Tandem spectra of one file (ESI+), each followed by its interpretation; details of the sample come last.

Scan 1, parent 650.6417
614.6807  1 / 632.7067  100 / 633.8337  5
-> Ion formula probably C42H84NO3+. Some main peaks are unassigned, so the spectrum may be mixed. Elutes at 65.4 min.

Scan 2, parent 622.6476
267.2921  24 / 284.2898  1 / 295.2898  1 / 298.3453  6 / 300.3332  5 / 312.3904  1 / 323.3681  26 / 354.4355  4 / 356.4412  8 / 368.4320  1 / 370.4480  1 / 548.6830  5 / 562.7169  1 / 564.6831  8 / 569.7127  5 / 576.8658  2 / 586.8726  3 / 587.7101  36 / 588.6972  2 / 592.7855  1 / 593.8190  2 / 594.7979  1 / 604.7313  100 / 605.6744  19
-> Ion formula probably C41H84NO2+. This scan alone may not settle the call. Elutes at 66.4 min.

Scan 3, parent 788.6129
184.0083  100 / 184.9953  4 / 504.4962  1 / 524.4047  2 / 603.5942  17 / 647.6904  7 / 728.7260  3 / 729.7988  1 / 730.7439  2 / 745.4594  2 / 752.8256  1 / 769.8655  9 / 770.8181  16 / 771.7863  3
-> Ion formula probably C44H87NO8P+. Elutes at 66.3 min.

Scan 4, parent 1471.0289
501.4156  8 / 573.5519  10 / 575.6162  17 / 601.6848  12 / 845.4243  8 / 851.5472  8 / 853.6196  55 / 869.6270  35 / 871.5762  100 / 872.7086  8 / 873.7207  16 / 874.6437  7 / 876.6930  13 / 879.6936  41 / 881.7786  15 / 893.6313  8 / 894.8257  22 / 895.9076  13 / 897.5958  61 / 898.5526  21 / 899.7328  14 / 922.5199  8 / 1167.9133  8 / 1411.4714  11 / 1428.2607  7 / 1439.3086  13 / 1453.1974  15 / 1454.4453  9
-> Ion formula probably C81H150NO17P2+. This scan alone may not settle the call. Some main peaks are unassigned, so the spectrum may be mixed. Elutes at 65.7 min.

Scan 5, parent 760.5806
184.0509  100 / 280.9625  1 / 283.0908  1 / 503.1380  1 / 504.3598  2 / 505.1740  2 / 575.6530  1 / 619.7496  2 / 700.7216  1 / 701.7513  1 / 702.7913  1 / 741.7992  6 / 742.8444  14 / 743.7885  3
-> Tentatively the lipid PC 34:1 (C42H82NO8P, [M+H]+). This scan alone may not settle the call. Estimated probability 0.63. Elutes at 66.4 min.

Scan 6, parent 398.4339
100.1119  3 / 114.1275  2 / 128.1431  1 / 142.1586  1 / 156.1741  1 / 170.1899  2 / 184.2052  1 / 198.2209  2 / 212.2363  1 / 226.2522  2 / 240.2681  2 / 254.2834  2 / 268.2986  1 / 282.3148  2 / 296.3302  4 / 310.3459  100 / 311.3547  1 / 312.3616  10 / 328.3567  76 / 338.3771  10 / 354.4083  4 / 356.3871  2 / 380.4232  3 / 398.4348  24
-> Composition C26H56NO+; not identified further. This scan alone may not settle the call. Estimated probability 0.96. Elutes at 65.6 min.
Peaks: 310.3459: C21H44N+ loss of C5H12O | 312.3616: C21H46N+ loss of C5H10O | 328.3567: C21H46NO+ loss of C5H10 | 338.3771: C23H48N+ loss of C3H8O | 398.4348: C26H56NO+ (precursor)

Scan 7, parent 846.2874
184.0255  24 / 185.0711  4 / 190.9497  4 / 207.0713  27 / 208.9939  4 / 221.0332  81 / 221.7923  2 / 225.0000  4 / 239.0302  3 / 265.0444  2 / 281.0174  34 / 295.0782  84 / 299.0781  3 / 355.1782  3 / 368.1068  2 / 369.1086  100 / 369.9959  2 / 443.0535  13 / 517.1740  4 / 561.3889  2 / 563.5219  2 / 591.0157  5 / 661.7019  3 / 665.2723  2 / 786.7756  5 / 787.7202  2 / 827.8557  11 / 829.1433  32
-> Likely siloxane background ion. This scan alone may not settle the call. Estimated probability 0.93. Elutes at 65.9 min.

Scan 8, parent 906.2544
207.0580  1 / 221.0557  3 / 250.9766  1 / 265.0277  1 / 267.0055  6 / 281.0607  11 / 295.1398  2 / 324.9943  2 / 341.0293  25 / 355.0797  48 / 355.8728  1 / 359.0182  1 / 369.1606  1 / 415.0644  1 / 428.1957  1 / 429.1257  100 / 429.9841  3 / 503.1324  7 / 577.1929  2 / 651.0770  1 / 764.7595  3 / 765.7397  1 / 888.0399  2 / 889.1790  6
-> Likely siloxane background ion. This scan alone may not settle the call. Estimated probability 0.93. Elutes at 65.9 min.

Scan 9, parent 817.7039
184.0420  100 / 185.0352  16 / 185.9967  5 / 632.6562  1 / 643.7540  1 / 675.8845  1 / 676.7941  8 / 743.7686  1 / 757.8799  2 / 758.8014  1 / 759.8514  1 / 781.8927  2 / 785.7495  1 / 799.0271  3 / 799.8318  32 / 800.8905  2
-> Ion formula probably C47H96N2O6P+. What was isolated is the M+2 isotope of that ion. Elutes at 65.9 min.

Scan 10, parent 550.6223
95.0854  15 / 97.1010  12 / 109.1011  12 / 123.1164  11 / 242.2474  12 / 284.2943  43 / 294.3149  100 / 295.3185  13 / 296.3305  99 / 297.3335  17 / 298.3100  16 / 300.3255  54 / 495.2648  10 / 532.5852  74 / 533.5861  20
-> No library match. No confident formula. Low-mass fragments fit 123.1164 C9H15+, 109.1011 C8H13+, 97.1010 C7H13+, 95.0854 C7H11+. Elutes at 66.0 min.

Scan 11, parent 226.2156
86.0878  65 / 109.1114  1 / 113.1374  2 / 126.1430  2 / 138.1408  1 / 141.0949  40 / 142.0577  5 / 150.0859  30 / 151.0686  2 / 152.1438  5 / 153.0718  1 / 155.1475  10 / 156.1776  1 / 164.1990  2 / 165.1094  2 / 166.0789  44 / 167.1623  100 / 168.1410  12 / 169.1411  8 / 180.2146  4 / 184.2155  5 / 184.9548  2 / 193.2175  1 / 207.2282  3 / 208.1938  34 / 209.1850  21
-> Ion formula probably C14H28NO+. This scan alone may not settle the call. Some main peaks are unassigned, so the spectrum may be mixed. Elutes at 66.2 min.

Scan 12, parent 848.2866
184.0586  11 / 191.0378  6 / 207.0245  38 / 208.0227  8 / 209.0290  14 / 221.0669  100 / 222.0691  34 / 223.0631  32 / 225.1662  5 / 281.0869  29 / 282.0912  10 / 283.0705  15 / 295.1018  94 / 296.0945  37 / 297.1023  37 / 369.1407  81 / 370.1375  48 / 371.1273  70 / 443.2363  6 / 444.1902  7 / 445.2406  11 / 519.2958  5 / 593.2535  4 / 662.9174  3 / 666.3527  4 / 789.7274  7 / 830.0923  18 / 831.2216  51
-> Likely siloxane background ion. This scan alone may not settle the call. Estimated probability 0.93. Elutes at 65.9 min.

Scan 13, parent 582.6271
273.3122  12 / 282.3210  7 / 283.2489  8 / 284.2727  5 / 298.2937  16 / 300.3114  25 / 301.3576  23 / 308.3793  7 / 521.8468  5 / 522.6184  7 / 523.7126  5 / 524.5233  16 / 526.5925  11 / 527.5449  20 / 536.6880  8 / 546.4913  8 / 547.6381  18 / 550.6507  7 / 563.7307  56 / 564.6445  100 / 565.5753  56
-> Likely inorganic or metal-containing ion. Estimated probability 0.65. Elutes at 66.1 min.

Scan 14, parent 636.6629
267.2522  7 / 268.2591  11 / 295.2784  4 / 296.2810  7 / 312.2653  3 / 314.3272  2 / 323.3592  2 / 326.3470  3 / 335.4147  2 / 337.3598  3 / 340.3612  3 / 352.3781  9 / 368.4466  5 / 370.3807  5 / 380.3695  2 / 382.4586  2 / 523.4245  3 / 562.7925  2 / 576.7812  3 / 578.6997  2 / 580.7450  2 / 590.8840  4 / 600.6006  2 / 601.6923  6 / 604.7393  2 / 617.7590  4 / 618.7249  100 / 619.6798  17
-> Ion formula probably C42H86NO2+. Elutes at 66.4 min.

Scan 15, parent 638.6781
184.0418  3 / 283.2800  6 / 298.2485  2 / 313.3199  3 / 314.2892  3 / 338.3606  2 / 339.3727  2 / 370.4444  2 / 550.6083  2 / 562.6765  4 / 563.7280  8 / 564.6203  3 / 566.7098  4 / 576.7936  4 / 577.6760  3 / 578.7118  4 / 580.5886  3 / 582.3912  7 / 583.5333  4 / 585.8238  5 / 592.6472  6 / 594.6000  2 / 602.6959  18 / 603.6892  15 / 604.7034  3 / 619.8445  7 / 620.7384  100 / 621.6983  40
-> Ion formula probably C42H88NO2+. Some main peaks are unassigned, so the spectrum may be mixed. Elutes at 66.5 min.

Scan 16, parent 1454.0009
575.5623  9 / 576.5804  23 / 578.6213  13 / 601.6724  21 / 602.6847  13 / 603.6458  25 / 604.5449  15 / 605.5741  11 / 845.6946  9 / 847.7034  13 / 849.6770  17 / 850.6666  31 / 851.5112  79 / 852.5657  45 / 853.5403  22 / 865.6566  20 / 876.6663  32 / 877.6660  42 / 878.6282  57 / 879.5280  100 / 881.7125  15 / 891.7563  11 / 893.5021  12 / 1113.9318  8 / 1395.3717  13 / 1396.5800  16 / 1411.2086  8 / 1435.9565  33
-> Ion formula probably C81H147O17P2+. Another ion of the same compound would help confirm this. Some main peaks are unassigned, so the spectrum may be mixed. Elutes at 65.8 min.

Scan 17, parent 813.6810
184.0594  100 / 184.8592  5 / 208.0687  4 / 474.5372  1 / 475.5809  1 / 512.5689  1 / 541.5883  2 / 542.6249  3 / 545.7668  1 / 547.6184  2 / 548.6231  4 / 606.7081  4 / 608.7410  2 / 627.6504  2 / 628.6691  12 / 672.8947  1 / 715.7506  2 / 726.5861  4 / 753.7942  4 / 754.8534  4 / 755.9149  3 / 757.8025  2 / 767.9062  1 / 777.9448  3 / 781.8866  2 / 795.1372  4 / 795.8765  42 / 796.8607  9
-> Ion formula probably C47H94N2O6P+. This scan alone may not settle the call. Elutes at 66.0 min.

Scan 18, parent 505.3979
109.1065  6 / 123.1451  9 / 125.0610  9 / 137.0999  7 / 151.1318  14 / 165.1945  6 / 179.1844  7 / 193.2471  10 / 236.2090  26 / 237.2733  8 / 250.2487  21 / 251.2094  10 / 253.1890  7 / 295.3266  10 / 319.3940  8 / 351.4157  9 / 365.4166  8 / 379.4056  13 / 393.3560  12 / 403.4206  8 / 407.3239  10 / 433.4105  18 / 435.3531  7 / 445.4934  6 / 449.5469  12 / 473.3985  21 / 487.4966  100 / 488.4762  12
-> Ion formula probably C30H53N2O4+. This scan alone may not settle the call. Elutes at 65.7 min.

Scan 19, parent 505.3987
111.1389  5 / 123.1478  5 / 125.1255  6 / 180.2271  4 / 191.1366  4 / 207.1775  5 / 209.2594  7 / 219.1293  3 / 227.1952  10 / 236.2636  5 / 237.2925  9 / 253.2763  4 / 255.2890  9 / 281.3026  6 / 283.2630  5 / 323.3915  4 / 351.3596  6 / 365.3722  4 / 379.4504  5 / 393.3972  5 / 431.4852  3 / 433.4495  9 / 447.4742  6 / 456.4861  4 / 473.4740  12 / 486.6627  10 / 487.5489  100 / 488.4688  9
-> Ion formula probably C30H53N2O4+. This scan alone may not settle the call. Elutes at 66.7 min.

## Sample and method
Organism: Homo sapiens
MS platform: LTQ Orbitrap Velos
Treatment: mock infection (control)
Method: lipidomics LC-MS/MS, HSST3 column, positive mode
Material: primary lung fibroblasts
Time: 24 h
Data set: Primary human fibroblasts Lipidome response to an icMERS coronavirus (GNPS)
